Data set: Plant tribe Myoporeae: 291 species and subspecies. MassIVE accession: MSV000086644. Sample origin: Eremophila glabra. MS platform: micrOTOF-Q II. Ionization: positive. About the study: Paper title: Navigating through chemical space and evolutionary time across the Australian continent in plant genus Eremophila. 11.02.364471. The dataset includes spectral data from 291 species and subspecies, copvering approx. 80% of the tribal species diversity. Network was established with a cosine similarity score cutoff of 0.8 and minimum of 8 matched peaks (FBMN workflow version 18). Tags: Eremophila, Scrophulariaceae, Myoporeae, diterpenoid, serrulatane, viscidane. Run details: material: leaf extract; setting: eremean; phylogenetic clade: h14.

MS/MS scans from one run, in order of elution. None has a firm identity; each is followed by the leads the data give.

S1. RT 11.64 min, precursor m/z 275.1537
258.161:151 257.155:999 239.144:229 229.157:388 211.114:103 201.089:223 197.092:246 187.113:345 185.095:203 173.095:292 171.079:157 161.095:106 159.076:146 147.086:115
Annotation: Probably not a sample metabolite as such: calcium adduct ion, CaC12H27O4+. Confidence 0.62.

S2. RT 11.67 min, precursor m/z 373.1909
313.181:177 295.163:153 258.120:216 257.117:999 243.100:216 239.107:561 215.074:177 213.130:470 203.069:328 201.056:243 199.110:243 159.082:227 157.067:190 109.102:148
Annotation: Probably not a sample metabolite as such: calcium adduct ion, CaC17H33O6+. Confidence 0.67.

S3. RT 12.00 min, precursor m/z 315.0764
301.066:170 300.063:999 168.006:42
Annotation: Likely metal adduct ion. Confidence 0.62.

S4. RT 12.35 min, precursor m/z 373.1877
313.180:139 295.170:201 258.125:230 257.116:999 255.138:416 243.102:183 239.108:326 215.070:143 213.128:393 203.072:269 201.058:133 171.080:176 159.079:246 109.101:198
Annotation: Probably not a sample metabolite as such: calcium adduct ion, CaC17H33O6+. Confidence 0.67.

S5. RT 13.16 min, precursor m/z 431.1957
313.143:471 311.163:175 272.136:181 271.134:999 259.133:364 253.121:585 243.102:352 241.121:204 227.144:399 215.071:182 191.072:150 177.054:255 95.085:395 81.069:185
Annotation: Likely metal adduct ion. Confidence 0.58.

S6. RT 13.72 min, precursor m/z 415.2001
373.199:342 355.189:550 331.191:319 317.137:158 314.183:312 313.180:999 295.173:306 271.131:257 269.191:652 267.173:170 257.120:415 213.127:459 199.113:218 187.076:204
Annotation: Probably not a sample metabolite as such: calcium adduct ion, CaC17H36O7Na+. Confidence 0.61.

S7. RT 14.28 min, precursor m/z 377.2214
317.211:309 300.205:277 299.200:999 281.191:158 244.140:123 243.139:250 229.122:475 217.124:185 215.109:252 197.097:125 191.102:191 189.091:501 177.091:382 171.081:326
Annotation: Probably not a sample metabolite as such: calcium adduct ion, CaC18H33N4O2+. Confidence 0.50.

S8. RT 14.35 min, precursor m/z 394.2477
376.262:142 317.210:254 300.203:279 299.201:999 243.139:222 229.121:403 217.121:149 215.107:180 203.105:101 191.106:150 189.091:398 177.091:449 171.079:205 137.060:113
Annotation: Probably not a sample metabolite as such: calcium adduct ion, CaC18H39N2O3Na+. Confidence 0.52.

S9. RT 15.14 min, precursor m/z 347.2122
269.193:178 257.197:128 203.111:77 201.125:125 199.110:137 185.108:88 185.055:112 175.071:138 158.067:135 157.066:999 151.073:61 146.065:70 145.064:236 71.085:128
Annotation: Tentative composition C23H27N2O+. Confidence 0.66.
Assigned peaks: m/z 71.085 C5H11+ | m/z 145.064 C10H9O+ | m/z 157.066 C11H9O+ (loss of C12H18N2) | m/z 185.108 C12H13N2+ (loss of C11H14O) | m/z 199.110 C14H15O+ (loss of C9H12N2) | m/z 269.193 C19H25O+ (loss of C4H2N2)

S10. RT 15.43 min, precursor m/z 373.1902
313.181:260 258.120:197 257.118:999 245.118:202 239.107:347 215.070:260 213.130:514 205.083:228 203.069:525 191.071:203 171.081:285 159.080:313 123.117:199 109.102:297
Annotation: Probably not a sample metabolite as such: calcium adduct ion, CaC17H33O6+. Confidence 0.67.

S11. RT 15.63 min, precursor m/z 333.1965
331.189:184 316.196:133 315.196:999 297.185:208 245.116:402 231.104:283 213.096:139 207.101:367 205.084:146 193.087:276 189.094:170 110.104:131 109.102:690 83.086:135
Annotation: Probably not a sample metabolite as such: calcium adduct ion, CaC15H33O5+. Confidence 0.66.

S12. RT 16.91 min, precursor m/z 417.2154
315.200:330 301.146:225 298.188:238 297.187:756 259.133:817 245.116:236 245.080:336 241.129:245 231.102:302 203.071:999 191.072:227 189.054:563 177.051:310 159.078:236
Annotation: Probably not a sample metabolite as such: calcium adduct ion, CaC17H38O7Na+. Confidence 0.67.

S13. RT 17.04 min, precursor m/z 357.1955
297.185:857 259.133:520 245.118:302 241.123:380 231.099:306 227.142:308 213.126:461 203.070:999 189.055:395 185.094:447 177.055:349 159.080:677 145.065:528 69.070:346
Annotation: Probably not a sample metabolite as such: calcium adduct ion, CaC15H34O5Na+. Confidence 0.56.
